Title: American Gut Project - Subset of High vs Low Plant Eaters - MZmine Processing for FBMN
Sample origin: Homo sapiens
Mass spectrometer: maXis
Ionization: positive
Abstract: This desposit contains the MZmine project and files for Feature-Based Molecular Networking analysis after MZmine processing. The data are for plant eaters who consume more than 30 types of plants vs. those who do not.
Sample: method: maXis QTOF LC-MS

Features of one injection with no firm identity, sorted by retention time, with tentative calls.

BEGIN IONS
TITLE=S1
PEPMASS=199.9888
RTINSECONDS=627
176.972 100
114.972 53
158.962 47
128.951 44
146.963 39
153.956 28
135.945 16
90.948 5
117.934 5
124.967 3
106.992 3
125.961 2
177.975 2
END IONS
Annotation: Reads as inorganic or metal-containing ion.

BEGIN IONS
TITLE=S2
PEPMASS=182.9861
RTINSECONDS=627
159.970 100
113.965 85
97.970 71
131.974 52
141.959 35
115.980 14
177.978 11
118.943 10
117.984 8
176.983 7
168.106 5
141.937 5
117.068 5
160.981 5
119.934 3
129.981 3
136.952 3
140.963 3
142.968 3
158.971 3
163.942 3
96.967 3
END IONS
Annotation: Reads as inorganic or metal-containing ion.

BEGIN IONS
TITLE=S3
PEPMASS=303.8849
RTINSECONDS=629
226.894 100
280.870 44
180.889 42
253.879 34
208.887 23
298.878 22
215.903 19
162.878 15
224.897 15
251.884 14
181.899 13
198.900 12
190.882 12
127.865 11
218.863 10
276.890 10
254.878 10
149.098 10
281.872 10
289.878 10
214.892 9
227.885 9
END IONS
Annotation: Reads as inorganic or metal-containing ion.

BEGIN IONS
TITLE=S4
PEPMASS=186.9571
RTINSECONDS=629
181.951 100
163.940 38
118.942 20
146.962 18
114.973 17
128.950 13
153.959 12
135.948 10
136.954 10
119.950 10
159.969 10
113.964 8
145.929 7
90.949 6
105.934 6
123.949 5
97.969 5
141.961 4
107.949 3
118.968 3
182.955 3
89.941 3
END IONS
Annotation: Reads as inorganic or metal-containing ion.

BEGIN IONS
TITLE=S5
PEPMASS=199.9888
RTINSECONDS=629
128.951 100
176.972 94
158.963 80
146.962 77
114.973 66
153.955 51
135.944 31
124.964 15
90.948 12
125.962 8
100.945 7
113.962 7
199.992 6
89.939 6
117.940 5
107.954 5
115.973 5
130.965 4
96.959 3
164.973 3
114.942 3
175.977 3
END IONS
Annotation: Reads as inorganic or metal-containing ion.

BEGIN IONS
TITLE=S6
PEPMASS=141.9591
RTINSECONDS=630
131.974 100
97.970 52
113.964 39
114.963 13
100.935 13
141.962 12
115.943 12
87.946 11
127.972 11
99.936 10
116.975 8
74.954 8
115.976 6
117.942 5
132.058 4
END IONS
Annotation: Reads as inorganic or metal-containing ion.

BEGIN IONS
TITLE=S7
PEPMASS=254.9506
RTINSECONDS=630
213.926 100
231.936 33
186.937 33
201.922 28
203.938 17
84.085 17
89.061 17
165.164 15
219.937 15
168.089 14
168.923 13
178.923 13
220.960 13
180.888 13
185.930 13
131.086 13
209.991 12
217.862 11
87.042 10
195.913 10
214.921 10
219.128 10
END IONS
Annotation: Reads as inorganic or metal-containing ion.

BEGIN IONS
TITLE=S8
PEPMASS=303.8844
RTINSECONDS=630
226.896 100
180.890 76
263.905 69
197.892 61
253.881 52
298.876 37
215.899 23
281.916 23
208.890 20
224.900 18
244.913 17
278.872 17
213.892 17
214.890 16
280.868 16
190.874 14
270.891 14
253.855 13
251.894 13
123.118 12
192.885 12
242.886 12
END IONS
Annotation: Reads as inorganic or metal-containing ion.

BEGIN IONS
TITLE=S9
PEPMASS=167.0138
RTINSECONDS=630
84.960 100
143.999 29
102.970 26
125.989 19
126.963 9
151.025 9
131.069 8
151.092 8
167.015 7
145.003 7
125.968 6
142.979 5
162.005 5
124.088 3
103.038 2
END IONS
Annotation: Reads as inorganic or metal-containing ion.

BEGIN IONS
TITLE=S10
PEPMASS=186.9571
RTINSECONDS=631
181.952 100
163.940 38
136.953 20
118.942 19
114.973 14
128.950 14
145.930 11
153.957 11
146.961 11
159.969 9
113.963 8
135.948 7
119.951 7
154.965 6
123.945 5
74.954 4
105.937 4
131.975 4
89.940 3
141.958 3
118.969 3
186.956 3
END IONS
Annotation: Reads as inorganic or metal-containing ion.

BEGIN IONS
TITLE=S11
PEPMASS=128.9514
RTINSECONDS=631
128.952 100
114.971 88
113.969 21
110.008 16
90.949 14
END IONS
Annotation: Probably not a sample metabolite as such: iron adduct ion, FeC2H3NO2+. A better scan would help confirm this.

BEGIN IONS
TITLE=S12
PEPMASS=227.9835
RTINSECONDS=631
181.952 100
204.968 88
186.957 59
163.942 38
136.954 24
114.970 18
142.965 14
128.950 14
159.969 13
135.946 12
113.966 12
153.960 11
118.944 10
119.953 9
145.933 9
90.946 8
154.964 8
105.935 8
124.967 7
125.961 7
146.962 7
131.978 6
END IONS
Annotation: Reads as inorganic or metal-containing ion.

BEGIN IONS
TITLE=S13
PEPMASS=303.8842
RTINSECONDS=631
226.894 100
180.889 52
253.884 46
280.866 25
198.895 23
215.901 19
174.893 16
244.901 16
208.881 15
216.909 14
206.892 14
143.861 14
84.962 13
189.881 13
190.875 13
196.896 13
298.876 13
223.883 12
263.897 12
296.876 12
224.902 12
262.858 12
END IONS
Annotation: Reads as inorganic or metal-containing ion.

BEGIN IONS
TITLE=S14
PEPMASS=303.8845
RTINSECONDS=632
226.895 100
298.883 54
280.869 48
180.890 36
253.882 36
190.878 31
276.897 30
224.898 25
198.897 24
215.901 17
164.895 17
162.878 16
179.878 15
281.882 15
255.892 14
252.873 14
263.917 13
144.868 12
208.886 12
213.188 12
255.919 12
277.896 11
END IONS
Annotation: Reads as inorganic or metal-containing ion.

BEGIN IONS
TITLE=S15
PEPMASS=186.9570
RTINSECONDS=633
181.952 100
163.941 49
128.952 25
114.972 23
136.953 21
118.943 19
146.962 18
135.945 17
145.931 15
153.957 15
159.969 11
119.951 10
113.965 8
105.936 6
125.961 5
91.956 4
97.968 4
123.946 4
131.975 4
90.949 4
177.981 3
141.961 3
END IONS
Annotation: Reads as inorganic or metal-containing ion.

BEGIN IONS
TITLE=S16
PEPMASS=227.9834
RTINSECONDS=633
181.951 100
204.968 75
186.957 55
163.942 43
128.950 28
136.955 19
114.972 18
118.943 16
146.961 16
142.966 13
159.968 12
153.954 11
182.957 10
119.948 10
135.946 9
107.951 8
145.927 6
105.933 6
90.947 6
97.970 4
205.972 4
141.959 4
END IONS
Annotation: Reads as inorganic or metal-containing ion.

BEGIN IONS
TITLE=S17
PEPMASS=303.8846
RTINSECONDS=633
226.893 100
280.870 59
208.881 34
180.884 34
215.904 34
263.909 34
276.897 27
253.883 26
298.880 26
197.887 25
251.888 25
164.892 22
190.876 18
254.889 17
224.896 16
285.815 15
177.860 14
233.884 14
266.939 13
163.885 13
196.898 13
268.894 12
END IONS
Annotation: Reads as inorganic or metal-containing ion.

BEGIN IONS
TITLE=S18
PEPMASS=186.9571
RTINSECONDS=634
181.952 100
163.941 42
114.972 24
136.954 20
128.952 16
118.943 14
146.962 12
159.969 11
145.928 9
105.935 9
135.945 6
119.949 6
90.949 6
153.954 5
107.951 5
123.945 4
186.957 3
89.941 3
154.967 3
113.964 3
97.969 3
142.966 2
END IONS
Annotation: Reads as inorganic or metal-containing ion.

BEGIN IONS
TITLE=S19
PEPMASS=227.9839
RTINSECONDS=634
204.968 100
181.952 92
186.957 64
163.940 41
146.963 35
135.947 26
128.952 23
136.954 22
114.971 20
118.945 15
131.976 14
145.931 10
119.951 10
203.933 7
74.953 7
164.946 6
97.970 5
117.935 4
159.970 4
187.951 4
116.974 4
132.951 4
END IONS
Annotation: Reads as inorganic or metal-containing ion.

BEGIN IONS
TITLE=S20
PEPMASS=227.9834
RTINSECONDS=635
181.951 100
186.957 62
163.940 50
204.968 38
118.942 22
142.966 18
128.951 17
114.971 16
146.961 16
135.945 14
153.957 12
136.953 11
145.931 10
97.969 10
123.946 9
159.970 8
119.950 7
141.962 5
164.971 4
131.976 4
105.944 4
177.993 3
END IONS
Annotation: Reads as inorganic or metal-containing ion.

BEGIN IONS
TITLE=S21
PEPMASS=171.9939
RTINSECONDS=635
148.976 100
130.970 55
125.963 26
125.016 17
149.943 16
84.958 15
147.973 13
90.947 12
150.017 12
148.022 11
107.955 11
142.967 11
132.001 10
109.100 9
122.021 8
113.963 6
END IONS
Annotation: Reads as inorganic or metal-containing ion.

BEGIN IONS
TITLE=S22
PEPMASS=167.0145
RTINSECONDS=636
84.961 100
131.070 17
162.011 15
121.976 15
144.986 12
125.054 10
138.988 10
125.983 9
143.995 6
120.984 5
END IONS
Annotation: Reads as inorganic or metal-containing ion.
